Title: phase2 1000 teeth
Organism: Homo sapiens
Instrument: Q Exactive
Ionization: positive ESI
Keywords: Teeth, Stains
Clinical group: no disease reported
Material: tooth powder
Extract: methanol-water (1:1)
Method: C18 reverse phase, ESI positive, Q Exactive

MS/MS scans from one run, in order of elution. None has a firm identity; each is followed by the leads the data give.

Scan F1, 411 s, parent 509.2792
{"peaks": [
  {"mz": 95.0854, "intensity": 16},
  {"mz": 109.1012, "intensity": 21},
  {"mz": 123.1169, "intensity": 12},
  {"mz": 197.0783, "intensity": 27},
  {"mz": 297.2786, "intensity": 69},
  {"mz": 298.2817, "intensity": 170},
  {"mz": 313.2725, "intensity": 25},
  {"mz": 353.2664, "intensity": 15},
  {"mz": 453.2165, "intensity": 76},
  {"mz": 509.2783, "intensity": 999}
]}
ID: Tentative composition C29H43NaO4P+. This ion alone may not settle the call.

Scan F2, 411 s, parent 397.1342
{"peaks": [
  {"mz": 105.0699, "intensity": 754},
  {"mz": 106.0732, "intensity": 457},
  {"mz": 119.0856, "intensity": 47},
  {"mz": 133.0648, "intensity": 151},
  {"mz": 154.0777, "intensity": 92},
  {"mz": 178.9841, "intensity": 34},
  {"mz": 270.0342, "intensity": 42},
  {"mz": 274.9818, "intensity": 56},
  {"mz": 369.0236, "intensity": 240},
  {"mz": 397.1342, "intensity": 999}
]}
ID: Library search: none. No formula scored well. Fragments with one fitting formula: 119.0856 C9H11+, 105.0699 C8H9+.

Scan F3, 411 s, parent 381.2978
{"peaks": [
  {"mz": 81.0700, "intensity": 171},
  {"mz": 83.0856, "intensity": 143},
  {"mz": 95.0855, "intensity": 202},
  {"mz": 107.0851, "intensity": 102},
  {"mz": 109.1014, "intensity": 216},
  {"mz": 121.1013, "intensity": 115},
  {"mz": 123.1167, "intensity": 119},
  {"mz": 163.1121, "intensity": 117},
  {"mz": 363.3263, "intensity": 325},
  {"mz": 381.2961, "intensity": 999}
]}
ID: Tentative composition C21H42NaO4+.
Peak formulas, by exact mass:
- 81.0700 C6H9+
- 83.0856 C6H11+
- 95.0855 C7H11+
- 107.0851 C8H11+
- 109.1014 C8H13+
- 121.1013 C9H13+
- 123.1167 C9H15+
- 163.1121 C11H15O+
- 381.2961 precursor
